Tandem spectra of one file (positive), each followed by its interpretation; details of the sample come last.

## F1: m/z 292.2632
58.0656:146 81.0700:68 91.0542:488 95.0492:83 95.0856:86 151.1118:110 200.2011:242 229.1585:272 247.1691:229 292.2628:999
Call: C19H34NO+; most likely C19H34NO as [M]+. No structure assigned. RT = 3.4 min.
Ranked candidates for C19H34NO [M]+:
17% C[N+](C)(CCCCCCCCCCO)Cc1ccccc1 (in silico)
83% other
Fragment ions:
m/z 58.0656 C3H8N+
m/z 81.0700 C6H9+
m/z 91.0542 C7H7+
m/z 95.0492 C6H7O+
m/z 95.0856 C7H11+
m/z 151.1118 C10H15O+
m/z 200.2011 C12H26NO+
m/z 292.2628 C19H34NO+ (precursor)

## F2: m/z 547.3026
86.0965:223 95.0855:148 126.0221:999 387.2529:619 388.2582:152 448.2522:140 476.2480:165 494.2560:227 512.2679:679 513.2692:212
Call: Ion formula probably C26H47N2O8S+. Another ion of the same compound would help confirm this. RT = 3.4 min.
Fragment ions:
m/z 86.0965 C5H12N+
m/z 95.0855 C7H11+
m/z 126.0221 C2H8NO3S+
m/z 387.2529 C24H35O4+
m/z 448.2522 C25H38NO4S+
m/z 476.2480 C26H38NO5S+
m/z 494.2560 C26H40NO6S+
m/z 512.2679 C26H42NO7S+

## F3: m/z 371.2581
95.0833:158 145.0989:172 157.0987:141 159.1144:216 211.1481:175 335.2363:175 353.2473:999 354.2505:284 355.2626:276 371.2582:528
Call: The ion is C24H35O3+. This scan alone may not settle the call. RT = 3.4 min

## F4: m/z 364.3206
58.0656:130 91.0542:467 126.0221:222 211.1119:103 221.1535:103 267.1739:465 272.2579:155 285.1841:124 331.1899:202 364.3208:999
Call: The ion is C23H42NO2+. RT = 3.4 min

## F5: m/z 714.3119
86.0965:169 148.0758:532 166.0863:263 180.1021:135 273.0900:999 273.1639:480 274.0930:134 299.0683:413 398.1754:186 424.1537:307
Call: Small ions: 86.0965 C5H12N+. RT = 3.4 min

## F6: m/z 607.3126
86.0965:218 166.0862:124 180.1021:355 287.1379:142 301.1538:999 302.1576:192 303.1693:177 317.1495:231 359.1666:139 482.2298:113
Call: C33H43N4O7+; most likely C33H42N4O7 as [M+H]+. No structure assigned. RT = 3.4 min.
Fragment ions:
m/z 86.0965 C5H12N+
m/z 166.0862 C9H12NO2+
m/z 180.1021 C10H14NO2+
m/z 287.1379 C16H19N2O3+
m/z 301.1538 C17H21N2O3+
m/z 303.1693 C17H23N2O3+
m/z 317.1495 C17H21N2O4+
m/z 359.1666 C24H23O3+

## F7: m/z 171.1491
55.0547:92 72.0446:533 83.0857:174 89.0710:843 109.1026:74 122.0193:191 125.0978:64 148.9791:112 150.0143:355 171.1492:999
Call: [M+H]+ of C9H18N2O; best candidate, uncertain: 3-Cyclohexyl-1,1-dimethylurea, CN(C)C(=O)NC1CCCCC1. RT = 3.5 min.
Ranked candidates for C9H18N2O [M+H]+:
62% 3-Cyclohexyl-1,1-dimethylurea, CN(C)C(=O)NC1CCCCC1
38% other
Fragment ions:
m/z 55.0547 C4H7+
m/z 72.0446 C3H6NO+
m/z 83.0857 C6H11+
m/z 89.0710 C3H9N2O+
m/z 171.1492 C9H19N2O+ (precursor)

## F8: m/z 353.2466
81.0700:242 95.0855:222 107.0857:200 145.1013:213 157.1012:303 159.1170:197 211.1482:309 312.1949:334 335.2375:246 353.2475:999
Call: The ion is C24H33O2+. Possibly formed in the source. RT = 3.5 min.
Fragment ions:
m/z 81.0700 C6H9+
m/z 95.0855 C7H11+
m/z 107.0857 C8H11+
m/z 145.1013 C11H13+
m/z 157.1012 C12H13+
m/z 159.1170 C12H15+
m/z 211.1482 C16H19+
m/z 335.2375 C24H31O+
m/z 353.2475 C24H33O2+ (precursor)

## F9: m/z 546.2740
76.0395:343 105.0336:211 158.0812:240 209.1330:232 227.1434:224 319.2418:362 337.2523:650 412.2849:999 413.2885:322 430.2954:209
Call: [M+H]+ of C26H43NO9S; a weak lead is CC(CCC(=O)NCC(=O)O)C1CCC2C3C(O)CC4CC(OS(=O)(=O)O)CCC4(C)C3CC(O)C12C or something close to it. RT = 3.5 min.
Ranked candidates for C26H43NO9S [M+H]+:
20% CC(CCC(=O)NCC(=O)O)C1CCC2C3C(O)CC4CC(OS(=O)(=O)O)CCC4(C)C3CC(O)C12C
6% CC(CCC(=O)NCC(=O)O)C1CCC2C3C(OS(=O)(=O)O)CC4CC(O)CCC4(C)C3CC(O)C12C
74% other
Fragment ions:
m/z 76.0395 C2H6NO2+
m/z 105.0336 C7H5O+
m/z 158.0812 C7H12NO3+
m/z 209.1330 C16H17+
m/z 227.1434 C16H19O+
m/z 319.2418 C24H31+
m/z 337.2523 C24H33O+
m/z 412.2849 C23H40O6+•

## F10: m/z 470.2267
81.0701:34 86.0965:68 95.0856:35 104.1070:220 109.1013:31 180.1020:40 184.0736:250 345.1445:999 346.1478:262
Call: Small ions: 104.1070 C5H14NO+, 86.0965 C5H12N+. RT = 3.5 min

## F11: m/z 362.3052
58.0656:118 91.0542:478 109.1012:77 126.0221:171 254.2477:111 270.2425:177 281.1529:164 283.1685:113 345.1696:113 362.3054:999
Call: [M]+ of C23H40NO2; a weak lead is C[N+](C)(CCCCCCCCCCCCCC(=O)O)Cc1ccccc1 or something close to it. RT = 3.5 min.
Ranked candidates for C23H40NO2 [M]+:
62% C[N+](C)(CCCCCCCCCCCCCC(=O)O)Cc1ccccc1
38% other
Fragment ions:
m/z 58.0656 C3H8N+
m/z 91.0542 C7H7+
m/z 109.1012 C8H13+
m/z 254.2477 C16H32NO+
m/z 270.2425 C16H32NO2+
m/z 362.3054 C23H40NO2+ (precursor)

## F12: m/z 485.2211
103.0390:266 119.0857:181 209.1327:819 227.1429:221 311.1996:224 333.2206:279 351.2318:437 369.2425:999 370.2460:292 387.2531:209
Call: C24H37O8S+; most likely C24H36O8S as [M+H]+. No structure assigned. Likely class: Steroids and steroid derivatives. RT = 3.5 min.
Fragment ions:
m/z 103.0390 C4H7O3+
m/z 119.0857 C9H11+
m/z 209.1327 C16H17+
m/z 227.1429 C16H19O+
m/z 311.1996 C21H27O2+
m/z 387.2531 C24H35O4+

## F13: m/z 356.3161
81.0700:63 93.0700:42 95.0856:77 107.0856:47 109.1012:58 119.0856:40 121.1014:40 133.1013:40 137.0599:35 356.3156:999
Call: Ion formula probably C21H42NO3+. RT = 3.5 min.
Fragment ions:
m/z 81.0700 C6H9+
m/z 93.0700 C7H9+
m/z 95.0856 C7H11+
m/z 107.0856 C8H11+
m/z 109.1012 C8H13+
m/z 119.0856 C9H11+
m/z 121.1014 C9H13+
m/z 133.1013 C10H13+
m/z 137.0599 C8H9O2+
m/z 356.3156 C21H42NO3+ (precursor)

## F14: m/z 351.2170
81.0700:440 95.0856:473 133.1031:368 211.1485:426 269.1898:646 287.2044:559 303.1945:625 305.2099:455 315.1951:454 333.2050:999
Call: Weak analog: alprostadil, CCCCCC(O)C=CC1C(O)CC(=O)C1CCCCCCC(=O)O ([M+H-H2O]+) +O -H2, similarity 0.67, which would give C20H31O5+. Tentative formulas, best first: C20H31O5+ (score 0.84, explains 67%). If right, neutral C20H30O5, [M+H]+. Assuming C20H31O5+: main product ions: 333.2050 C20H29O4+, 315.1951 C20H27O3+, 305.2099 C19H29O3+, 303.1945 C19H27O3+, 269.1898 C19H25O+, 95.0856 C7H11+, 81.0700 C6H9+. Neutral losses: 2 H2O to 315.1951. RT = 3.5 min

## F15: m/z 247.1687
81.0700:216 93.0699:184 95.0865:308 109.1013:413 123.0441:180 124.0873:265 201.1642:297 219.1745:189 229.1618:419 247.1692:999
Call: The ion is C16H23O2+. RT = 3.5 min.
Fragment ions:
m/z 81.0700 C6H9+
m/z 93.0699 C7H9+
m/z 95.0865 C7H11+
m/z 109.1013 C8H13+
m/z 123.0441 C7H7O2+
m/z 201.1642 C15H21+
m/z 219.1745 C15H23O+
m/z 247.1692 C16H23O2+ (precursor)

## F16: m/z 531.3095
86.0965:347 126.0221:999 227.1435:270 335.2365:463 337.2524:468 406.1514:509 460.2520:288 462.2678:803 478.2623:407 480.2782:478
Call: C26H47N2O7S+; most likely C26H43NO7S as [M+NH4]+. No structure assigned. This scan alone may not settle the call. RT = 3.5 min.
Ranked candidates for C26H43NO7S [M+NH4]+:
11% CC(CCC(=O)NCCS(=O)(=O)O)C1CCC2C3C(=O)C(O)C4CC(O)CCC4(C)C3CCC12C (in silico)
11% 7-oxo-taurodeoxycholate, CC(CCC(=O)NCCS(=O)(=O)O)C1CCC2C3C(=O)CC4CC(O)CCC4(C)C3CC(O)C12C
78% other
Fragment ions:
m/z 86.0965 C5H12N+
m/z 126.0221 C2H8NO3S+
m/z 227.1435 C16H19O+
m/z 460.2520 C26H38NO4S+
m/z 478.2623 C26H40NO5S+

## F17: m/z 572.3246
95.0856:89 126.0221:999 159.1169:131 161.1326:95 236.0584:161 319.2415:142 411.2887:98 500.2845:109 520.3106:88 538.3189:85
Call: C29H50NO8S+; most likely C29H49NO8S as [M+H]+. No structure assigned. RT = 3.6 min.
Fragment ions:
m/z 95.0856 C7H11+
m/z 126.0221 C2H8NO3S+
m/z 159.1169 C12H15+
m/z 161.1326 C12H17+
m/z 236.0584 C8H14NO5S+
m/z 411.2887 C27H39O3+
m/z 500.2845 C29H42NO4S+

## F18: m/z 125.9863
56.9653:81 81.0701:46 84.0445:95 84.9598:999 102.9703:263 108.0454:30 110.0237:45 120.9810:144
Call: Reads as calcium adduct ion (CaC3H4NO2+). RT = 3.6 min

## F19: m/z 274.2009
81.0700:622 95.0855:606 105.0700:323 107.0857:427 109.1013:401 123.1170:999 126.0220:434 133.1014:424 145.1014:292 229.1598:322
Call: C14H28NO4+; most likely C14H24O4 as [M+NH4]+. No structure assigned. This scan alone may not settle the call. RT = 3.6 min.
Fragment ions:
m/z 81.0700 C6H9+
m/z 95.0855 C7H11+
m/z 105.0700 C8H9+
m/z 107.0857 C8H11+
m/z 109.1013 C8H13+
m/z 123.1170 C9H15+
m/z 133.1014 C10H13+
m/z 145.1014 C11H13+

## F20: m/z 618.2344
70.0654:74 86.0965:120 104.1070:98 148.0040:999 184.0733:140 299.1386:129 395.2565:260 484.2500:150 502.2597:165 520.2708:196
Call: [M+Na]+ of C26H45NO10S2; a weak lead is 3-Sulfocholyltaurine, CC(CCC(=O)NCCS(=O)(=O)O)C1CCC2C3C(O)CC4CC(OS(=O)(=O)O)CCC4(C)C3CC(O)C12C or something close to it. Likely class: Steroids and steroid derivatives. RT = 3.6 min.
Ranked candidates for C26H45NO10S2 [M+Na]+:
13% 3-Sulfocholyltaurine, CC(CCC(=O)NCCS(=O)(=O)O)C1CCC2C3C(O)CC4CC(OS(=O)(=O)O)CCC4(C)C3CC(O)C12C
4% CC(CCC(=O)NCCS(=O)(=O)O)C1CCC2C3C(OS(=O)(=O)O)CC4CC(O)CCC4(C)C3CC(O)C12C
83% other
Fragment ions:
m/z 70.0654 C4H8N+
m/z 86.0965 C5H12N+
m/z 104.1070 C5H14NO+
m/z 184.0733 C10H11NNaO+
m/z 520.2708 C26H43NNaO6S+

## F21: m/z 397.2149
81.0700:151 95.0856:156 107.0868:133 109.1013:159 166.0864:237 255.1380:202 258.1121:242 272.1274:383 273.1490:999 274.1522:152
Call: Small ions: 109.1013 C8H13+, 95.0856 C7H11+, 81.0700 C6H9+. RT = 3.6 min

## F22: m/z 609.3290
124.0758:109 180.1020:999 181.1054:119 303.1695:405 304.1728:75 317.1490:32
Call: Ion formula probably C33H45N4O7+. RT = 3.6 min.
Fragment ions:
m/z 124.0758 C7H10NO+
m/z 180.1020 C10H14NO2+
m/z 303.1695 C17H23N2O3+

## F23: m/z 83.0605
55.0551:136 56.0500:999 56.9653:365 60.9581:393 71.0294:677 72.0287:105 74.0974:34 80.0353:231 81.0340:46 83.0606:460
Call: The ion is C4H7N2+. This scan alone may not settle the call. Much of the strong signal is not assigned to this ion. RT = 3.6 min

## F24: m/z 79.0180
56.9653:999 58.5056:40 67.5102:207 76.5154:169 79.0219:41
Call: Ion formula probably C5H3O+. Possibly formed in the source. Much of the strong signal is not assigned to this ion. RT = 3.7 min

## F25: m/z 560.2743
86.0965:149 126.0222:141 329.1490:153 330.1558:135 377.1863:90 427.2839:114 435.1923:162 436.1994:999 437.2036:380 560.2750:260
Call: Small ions: 86.0965 C5H12N+. RT = 3.7 min

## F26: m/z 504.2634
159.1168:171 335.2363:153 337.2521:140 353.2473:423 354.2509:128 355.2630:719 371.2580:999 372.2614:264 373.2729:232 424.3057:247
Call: The ion is C24H42NO8S+. This scan alone may not settle the call. RT = 3.7 min

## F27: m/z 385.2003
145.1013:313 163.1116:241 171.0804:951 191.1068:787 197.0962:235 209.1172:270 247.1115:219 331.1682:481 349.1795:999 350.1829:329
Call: Ion formula probably C23H29O5+. RT = 3.7 min.
Fragment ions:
m/z 145.1013 C11H13+
m/z 163.1116 C11H15O+
m/z 171.0804 C12H11O+
m/z 191.1068 C12H15O2+
m/z 197.0962 C14H13O+
m/z 209.1172 C12H17O3+
m/z 331.1682 C23H23O2+
m/z 349.1795 C23H25O3+

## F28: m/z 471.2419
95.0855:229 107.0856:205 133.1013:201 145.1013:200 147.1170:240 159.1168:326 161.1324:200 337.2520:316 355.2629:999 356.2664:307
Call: Ion formula probably C24H39O7S+. RT = 3.7 min.
Fragment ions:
m/z 95.0855 C7H11+
m/z 107.0856 C8H11+
m/z 133.1013 C10H13+
m/z 145.1013 C11H13+
m/z 147.1170 C11H15+
m/z 159.1168 C12H15+
m/z 161.1324 C12H17+

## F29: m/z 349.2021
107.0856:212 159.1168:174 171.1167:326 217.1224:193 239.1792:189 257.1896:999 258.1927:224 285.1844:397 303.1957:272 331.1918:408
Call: C20H29O5+; most likely C20H28O5 as [M+H]+. No structure assigned. RT = 3.7 min.
Ranked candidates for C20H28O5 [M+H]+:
19% Gibberellin A53, C=C1CC23CC1(O)CCC2C1(C)CCCC(C)(C(=O)O)C1C3C(=O)O
9% C=C1CC23CC1CCC2C1(CO)CCCC(C)(C(=O)O)C1C3C(=O)O
4% C=C1CC23CCC1(O)CC2C1(C)CCCC(C)(C(=O)O)C1C3C(=O)O
4% Gibberellin A14, C=C1CC23CC1CCC2C1(C)CCC(O)C(C)(C(=O)O)C1C3C(=O)O
4% C=C1CC23CC1CCC2C1(C)CCCC(C)(C(=O)O)C1(O)C3C(=O)O
60% other
Fragment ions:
m/z 107.0856 C8H11+
m/z 159.1168 C12H15+
m/z 171.1167 C13H15+
m/z 217.1224 C14H17O2+
m/z 239.1792 C18H23+
m/z 257.1896 C18H25O+
m/z 285.1844 C19H25O2+
m/z 303.1957 C19H27O3+
m/z 331.1918 C20H27O4+

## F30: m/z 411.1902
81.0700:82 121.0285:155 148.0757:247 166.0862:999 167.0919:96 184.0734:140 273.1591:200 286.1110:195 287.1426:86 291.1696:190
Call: Ion formula probably C23H27N2O5+. RT = 3.7 min.
Fragment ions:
m/z 81.0700 C6H9+
m/z 121.0285 C7H5O2+
m/z 148.0757 C9H10NO+
m/z 166.0862 C9H12NO2+
m/z 184.0734 C9H12O4+•
m/z 273.1591 C16H21N2O2+
m/z 287.1426 C21H19O+
m/z 291.1696 C16H23N2O3+

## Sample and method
Species: Mus musculus
MS platform: Q-Exactive
Preparation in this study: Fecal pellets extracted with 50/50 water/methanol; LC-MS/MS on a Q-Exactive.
Latitude and longitude as deposited: 32.84 N, 117.26 W
Time: collection 4
Dose: 4 weeks
Cage: 10
Genotype: LDLR knockout
Treatment: intermittent hypoxia (IHH)
Setting: In chamber
Material: feces
Extract: 50/50 water/methanol
Medium: high-fat diet
Data set: Mouse Fecal Metabolites
Keywords: Mouse, Fecal, Feces
